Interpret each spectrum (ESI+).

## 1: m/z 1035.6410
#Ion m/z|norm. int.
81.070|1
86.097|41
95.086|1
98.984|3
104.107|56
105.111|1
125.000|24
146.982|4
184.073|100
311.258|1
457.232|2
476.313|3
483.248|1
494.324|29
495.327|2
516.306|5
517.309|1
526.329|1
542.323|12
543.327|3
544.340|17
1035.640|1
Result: A weak lead: LPC 18:3, C26H48NO7P, [2M+H]+. Another ion of the same compound would help confirm this. Estimated probability 0.70. It comes off at 172 s.

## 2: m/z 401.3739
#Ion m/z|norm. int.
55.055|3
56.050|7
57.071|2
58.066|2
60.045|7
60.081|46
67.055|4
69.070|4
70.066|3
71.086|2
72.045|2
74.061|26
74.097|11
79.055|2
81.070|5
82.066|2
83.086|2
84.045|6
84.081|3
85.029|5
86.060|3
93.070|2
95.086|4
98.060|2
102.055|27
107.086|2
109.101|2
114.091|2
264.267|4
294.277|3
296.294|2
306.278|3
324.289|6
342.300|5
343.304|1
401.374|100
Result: Formula candidates: C23H49N2O3+, score 0.65. The first would be C23H48N2O3 as [M+H]+. Under C23H49N2O3+: fragments: 102.055 C4H8NO2+, 60.081 C3H10N+. Mass differences fit C3H9N to 342.300. It comes off at 170 s.

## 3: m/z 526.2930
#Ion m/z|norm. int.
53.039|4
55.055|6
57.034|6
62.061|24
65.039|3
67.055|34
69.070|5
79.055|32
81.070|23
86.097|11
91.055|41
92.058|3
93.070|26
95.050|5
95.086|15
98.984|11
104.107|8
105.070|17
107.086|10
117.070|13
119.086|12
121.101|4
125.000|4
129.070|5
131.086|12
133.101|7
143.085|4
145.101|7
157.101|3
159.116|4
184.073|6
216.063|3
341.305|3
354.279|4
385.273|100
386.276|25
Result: Fragments: 93.070 C7H9+, 91.055 C7H7+, 79.055 C6H7+, 67.055 C5H7+. Ion formula C27H45NO7P+; adduct and structure open. Estimated probability 1.00. It comes off at 173 s.

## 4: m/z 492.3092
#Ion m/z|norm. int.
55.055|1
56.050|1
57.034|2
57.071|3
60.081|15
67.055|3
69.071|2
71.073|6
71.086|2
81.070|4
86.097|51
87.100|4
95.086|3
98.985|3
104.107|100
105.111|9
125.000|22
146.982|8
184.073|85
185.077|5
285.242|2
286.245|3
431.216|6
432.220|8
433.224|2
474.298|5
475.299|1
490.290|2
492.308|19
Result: Fragments: 184.073 C5H15NO4P+, 104.107 C5H14NO+. A weak lead: LPC 16:2, C24H46NO7P, [M+H]+. Estimated probability 0.64. It comes off at 168 s.

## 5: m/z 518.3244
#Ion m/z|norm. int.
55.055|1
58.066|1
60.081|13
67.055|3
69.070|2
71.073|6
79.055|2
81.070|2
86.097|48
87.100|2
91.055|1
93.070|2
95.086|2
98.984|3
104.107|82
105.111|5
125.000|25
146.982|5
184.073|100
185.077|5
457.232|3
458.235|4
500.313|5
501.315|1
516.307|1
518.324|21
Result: Ion formula probably C24H50NNaO7P+. Likely class: Glycerophospholipids. Another ion of the same compound would help confirm this. Estimated probability 0.89. It comes off at 170 s.

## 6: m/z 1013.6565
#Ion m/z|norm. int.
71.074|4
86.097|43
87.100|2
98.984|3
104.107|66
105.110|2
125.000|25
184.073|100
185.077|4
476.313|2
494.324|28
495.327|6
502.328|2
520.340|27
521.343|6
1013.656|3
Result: Probably LPC 16:0, C24H50NO7P, as [2M+Na]+. Another ion of the same compound would help confirm this. Estimated probability 0.83. It comes off at 173 s.

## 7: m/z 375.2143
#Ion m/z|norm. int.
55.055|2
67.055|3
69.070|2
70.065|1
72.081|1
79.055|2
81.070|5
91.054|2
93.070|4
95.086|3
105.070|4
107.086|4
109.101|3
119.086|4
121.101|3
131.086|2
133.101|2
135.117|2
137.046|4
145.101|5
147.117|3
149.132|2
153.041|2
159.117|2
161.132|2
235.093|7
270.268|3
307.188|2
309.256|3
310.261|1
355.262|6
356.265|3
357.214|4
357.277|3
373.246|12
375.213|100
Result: By mass alone: 145.101 C11H13+, 119.086 C9H11+, 107.086 C8H11+, 105.070 C8H9+, 81.070 C6H9+. It comes off at 168 s.

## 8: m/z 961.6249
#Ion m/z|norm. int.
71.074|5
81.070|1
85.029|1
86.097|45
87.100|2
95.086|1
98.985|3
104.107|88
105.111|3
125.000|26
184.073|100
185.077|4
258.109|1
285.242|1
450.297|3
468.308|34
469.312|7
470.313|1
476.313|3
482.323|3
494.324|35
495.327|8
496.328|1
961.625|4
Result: By mass alone: 104.107 C5H14NO+, 86.097 C5H12N+. It comes off at 172 s.

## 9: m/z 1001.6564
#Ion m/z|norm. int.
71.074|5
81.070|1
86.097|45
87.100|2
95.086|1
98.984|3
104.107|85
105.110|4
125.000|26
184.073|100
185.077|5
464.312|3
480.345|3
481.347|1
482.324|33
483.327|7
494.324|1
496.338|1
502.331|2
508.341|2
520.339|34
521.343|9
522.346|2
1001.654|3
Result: By mass alone: 104.107 C5H14NO+, 86.097 C5H12N+. It comes off at 174 s.

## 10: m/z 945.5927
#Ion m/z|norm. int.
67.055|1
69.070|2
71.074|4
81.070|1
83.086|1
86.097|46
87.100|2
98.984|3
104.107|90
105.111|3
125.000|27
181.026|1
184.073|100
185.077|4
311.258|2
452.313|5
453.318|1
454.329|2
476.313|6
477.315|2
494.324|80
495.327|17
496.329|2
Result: By mass alone: 104.107 C5H14NO+, 86.097 C5H12N+. It comes off at 172 s.

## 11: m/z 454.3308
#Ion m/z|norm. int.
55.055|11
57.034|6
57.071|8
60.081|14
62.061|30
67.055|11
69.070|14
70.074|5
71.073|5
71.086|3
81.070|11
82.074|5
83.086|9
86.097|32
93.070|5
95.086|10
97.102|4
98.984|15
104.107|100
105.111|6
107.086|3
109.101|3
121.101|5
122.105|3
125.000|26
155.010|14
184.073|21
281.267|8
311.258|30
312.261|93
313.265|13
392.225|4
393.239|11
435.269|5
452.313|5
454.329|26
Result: Assigned ions: 311.258 C19H35O3+, 104.107 C5H14NO+, 86.097 C5H12N+, 62.061 C2H8NO+. A weak lead: LPC O-14:0, C22H48NO6P, [M+H]+. Estimated probability 0.68. It comes off at 172 s.

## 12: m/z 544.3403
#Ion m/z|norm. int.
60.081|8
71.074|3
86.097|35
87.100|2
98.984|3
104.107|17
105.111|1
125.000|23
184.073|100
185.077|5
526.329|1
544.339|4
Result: Ion formula probably C26H52NNaO7P+. Another ion of the same compound would help confirm this. Estimated probability 0.81. It comes off at 172 s.

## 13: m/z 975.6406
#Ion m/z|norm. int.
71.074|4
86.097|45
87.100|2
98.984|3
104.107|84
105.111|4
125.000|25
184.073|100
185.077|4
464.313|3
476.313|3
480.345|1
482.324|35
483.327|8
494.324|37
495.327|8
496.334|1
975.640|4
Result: By mass alone: 104.107 C5H14NO+, 86.097 C5H12N+. It comes off at 172 s.

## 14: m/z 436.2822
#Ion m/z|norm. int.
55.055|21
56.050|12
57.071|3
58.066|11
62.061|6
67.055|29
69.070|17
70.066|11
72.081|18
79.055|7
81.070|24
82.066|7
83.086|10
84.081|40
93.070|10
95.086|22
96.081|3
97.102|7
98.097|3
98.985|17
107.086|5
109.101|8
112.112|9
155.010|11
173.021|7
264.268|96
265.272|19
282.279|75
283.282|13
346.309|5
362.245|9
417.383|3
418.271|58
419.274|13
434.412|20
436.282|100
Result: Assigned ions: 418.271 C21H41NO5P+, 282.279 C18H36NO+, 264.268 C18H34N+, 84.081 C5H10N+. Ion formula probably C21H43NO6P+. Likely class: Glycerophospholipids. Estimated probability 0.85. It comes off at 174 s.

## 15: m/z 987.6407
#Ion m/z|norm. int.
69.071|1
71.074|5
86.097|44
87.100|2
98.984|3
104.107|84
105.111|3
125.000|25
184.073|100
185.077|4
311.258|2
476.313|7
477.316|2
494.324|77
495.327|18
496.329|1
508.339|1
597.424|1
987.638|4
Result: Fragment formulas: 184.073 C5H15NO4P+, 104.107 C5H14NO+. Ion formula probably C48H97N2O14P2+. Likely class: Glycerophospholipids. Estimated probability 0.88. It comes off at 171 s.

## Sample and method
Species: Mus musculus
Instrument: Q Exactive Plus
Run details: health: acute Chagas disease (T. cruzi infected); time: 10 days of treatment; intestine segment position: C; material: large intestine tissue; treatment: carnitine
Study: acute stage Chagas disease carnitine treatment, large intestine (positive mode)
